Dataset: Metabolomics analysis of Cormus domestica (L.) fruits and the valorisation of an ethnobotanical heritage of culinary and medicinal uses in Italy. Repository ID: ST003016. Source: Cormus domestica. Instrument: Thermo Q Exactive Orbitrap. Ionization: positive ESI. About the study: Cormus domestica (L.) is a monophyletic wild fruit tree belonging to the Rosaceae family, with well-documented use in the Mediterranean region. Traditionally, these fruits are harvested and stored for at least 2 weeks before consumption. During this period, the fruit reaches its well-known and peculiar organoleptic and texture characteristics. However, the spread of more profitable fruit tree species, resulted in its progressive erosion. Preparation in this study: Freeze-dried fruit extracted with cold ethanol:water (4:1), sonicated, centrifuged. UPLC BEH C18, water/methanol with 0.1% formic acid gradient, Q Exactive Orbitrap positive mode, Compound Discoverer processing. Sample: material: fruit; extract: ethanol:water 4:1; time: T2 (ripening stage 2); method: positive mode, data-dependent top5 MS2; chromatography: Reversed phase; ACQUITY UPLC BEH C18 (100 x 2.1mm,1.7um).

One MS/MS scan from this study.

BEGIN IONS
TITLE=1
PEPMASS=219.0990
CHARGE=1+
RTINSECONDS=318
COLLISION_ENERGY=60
55.054 35 C4H7+
56.965 64
67.054 45 C5H7+
71.973 33
79.054 92 C6H7+
81.070 60 C6H9+
84.960 45
91.054 94 C7H7+
93.070 59 C7H9+
95.049 89 C6H7O+
105.070 63 C8H9+
111.044 61 C6H7O2+
115.055 49 C9H7+
116.986 32
118.968 36
119.086 84 C9H11+
119.976 43
121.102 61 C9H13+
129.070 37 C10H9+
131.086 50 C10H11+
133.102 54 C10H13+
141.070 36 C11H9+
145.064 35 C10H9O+
161.097 48 C11H13O+
165.154 37
174.068 40
203.145 93
219.100 999 C11H16NaO3+ precursor
END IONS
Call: Tentatively Loliolide, CC1(C)CC(O)CC2(C)OC(=O)C=C12 (C11H16O3, [M+Na]+). This ion alone may not settle the call. Confidence 0.69.
